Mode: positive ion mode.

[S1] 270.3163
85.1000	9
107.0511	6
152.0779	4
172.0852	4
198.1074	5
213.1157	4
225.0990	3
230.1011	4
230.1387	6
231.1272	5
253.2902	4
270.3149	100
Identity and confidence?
Composition C18H40N+; not identified further. A better scan would help confirm this. Retention 9.5 min.

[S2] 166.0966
83.0618	9
123.0882	3
124.0865	75	C6H10N3+ (loss of C2H2O)
125.0724	6
125.1039	3
138.0561	6
148.0740	3
150.0643	4
166.0957	100	C8H12N3O+ precursor
What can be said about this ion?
Likely formula C8H11N3O ([M+H]+, ion C8H12N3O+). A better scan would help confirm this. Retention 9.5 min.

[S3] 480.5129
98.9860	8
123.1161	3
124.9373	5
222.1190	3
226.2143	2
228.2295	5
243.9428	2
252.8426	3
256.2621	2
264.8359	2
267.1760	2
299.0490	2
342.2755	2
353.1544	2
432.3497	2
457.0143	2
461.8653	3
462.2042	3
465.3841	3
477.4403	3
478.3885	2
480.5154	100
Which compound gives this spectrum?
Tentative composition C32H66NO+. A better scan would help confirm this. Retention 9.5 min.

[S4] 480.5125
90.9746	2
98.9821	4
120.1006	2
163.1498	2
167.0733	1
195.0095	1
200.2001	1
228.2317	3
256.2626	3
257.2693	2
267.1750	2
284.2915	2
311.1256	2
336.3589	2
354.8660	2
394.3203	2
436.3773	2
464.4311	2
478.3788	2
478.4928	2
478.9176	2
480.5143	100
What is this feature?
Tentative composition C32H66NO+. A better scan would help confirm this. Retention 9.5 min.

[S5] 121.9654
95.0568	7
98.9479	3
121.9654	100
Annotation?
Likely inorganic or metal-containing ion. A better scan would help confirm this. Retention 9.6 min.

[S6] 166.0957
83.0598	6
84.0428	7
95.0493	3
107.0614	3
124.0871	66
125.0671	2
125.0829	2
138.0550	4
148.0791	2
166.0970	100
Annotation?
Fragments with one fitting formula: 83.0598 C4H7N2+. No confident formula. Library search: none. Retention 9.7 min.

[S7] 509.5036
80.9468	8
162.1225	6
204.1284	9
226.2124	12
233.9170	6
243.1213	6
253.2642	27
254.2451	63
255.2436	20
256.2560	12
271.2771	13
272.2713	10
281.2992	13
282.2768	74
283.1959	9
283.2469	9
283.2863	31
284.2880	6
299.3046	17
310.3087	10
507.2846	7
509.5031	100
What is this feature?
Composition C32H65N2O2+; not identified further. A better scan would help confirm this. Retention 9.7 min.

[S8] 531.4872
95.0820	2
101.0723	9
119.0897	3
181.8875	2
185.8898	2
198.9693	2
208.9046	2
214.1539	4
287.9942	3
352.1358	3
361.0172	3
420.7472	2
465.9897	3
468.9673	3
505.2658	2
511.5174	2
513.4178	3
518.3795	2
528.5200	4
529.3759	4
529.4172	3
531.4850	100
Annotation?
Tentative composition C32H64N2NaO2+. Another ion of the same compound would help confirm this. Retention 9.7 min.

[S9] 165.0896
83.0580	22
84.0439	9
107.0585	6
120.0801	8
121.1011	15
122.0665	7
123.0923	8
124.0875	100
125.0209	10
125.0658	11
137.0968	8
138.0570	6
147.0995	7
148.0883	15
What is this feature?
Fragments with one fitting formula: 121.1011 C9H13+, 120.0801 C8H10N+. No confident formula. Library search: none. Retention 9.9 min.

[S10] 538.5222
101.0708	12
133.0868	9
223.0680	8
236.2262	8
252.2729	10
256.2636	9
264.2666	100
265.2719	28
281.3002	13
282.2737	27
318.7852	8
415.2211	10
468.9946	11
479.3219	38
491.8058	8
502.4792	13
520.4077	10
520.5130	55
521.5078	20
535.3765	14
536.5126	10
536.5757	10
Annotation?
Composition C34H68NO3+; not identified further. A better scan would help confirm this. Retention 9.9 min.

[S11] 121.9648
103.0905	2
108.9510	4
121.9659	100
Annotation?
Likely inorganic or metal-containing ion. A better scan would help confirm this. Retention 10.1 min.

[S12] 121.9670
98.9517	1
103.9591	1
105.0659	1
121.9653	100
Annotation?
Likely inorganic or metal-containing ion. A better scan would help confirm this. Retention 10.1 min.

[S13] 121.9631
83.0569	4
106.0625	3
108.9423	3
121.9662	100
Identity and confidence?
Likely inorganic or metal-containing ion. A better scan would help confirm this. Retention 10.2 min.

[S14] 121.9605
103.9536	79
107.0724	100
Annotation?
Likely inorganic or metal-containing ion. A better scan would help confirm this. Retention 10.2 min.

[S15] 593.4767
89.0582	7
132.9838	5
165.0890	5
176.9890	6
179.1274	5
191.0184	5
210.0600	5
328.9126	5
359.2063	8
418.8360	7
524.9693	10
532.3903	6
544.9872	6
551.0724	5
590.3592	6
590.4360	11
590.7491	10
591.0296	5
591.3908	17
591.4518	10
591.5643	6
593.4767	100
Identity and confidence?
Tentative composition C36H65O6+. A better scan would help confirm this. Retention 10.3 min.

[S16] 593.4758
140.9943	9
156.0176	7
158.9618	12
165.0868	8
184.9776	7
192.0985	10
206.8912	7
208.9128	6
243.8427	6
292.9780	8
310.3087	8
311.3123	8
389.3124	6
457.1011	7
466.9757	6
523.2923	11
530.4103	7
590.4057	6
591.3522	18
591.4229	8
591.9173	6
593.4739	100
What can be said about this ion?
Tentative composition C36H65O6+. A better scan would help confirm this. Retention 10.3 min.

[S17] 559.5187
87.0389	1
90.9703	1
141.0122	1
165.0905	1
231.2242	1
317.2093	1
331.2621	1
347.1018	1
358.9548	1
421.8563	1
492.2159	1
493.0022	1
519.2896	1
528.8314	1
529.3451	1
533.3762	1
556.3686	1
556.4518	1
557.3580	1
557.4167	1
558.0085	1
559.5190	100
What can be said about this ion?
Tentative composition C34H68N2NaO2+. Another ion of the same compound would help confirm this. Retention 10.5 min.

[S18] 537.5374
80.9449	3
255.2535	3
281.2478	4	C18H33O2+
281.2963	16
282.2796	100	C18H36NO+
283.2840	22
284.2932	7	C18H38NO+
299.3005	8
310.3122	4
431.4385	4
480.3199	3
537.5373	40	C34H69N2O2+ precursor
Best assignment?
Tentatively N-[2-(hexadecanoylamino)ethyl]hexadecanamide, CCCCCCCCCCCCCCCC(=O)NCCNC(=O)CCCCCCCCCCCCCCC or a related isomer (C34H68N2O2, [M+H]+). Likely class: Fatty Acyls. Retention 10.5 min.
Possible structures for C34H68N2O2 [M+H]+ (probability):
  N-[2-(hexadecanoylamino)ethyl]hexadecanamide, CCCCCCCCCCCCCCCC(=O)NCCNC(=O)CCCCCCCCCCCCCCC (0.69)
  not listed (0.31)

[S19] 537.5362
281.2967	21
282.2789	100	C18H36NO+
283.2832	17
299.3058	20	C18H39N2O+
300.3126	4
537.5365	81	C34H69N2O2+ precursor
Best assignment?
Likely formula C34H68N2O2 ([M+H]+, ion C34H69N2O2+). A better scan would help confirm this. Retention 10.5 min.
Possible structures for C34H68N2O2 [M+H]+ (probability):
  N-[2-(hexadecanoylamino)ethyl]hexadecanamide, CCCCCCCCCCCCCCCC(=O)NCCNC(=O)CCCCCCCCCCCCCCC (0.45)
  not listed (0.55)

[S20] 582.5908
87.0447	6	C4H7O2+
109.0659	7
124.0884	5
173.1516	6
208.2042	5
225.0976	6
226.9671	5
228.9572	6
256.2651	7
262.9946	5
281.2942	9	C18H37N2+
282.2794	100	C18H36NO+
283.2842	23
299.3030	42
445.2579	8
526.1535	10
537.5324	40	C34H69N2O2+ (loss of C2H7N)
538.5355	29
539.5339	18
546.9227	7
579.3612	6
580.5016	8
What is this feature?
Tentatively N-[2-(hexadecanoylamino)ethyl]octadecanamide, CCCCCCCCCCCCCCCCCC(=O)NCCNC(=O)CCCCCCCCCCCCCCC or a related isomer (C36H72N2O2, [M+NH4]+). A better scan would help confirm this. Retention 10.5 min.
Possible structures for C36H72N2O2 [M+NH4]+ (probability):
  N-[2-(hexadecanoylamino)ethyl]octadecanamide, CCCCCCCCCCCCCCCCCC(=O)NCCNC(=O)CCCCCCCCCCCCCCC (0.63)
  not listed (0.37)

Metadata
Organism or sample type: Homo sapiens
Mass spectrometer: maXis
Study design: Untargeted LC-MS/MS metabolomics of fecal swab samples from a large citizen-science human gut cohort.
Sample: clinical group: unhealthy (not otherwise specified); material: feces; extract: 90% ethanol, resuspended in 50% methanol
Dataset: AmericanGut3K dataset
Keywords: Fecal
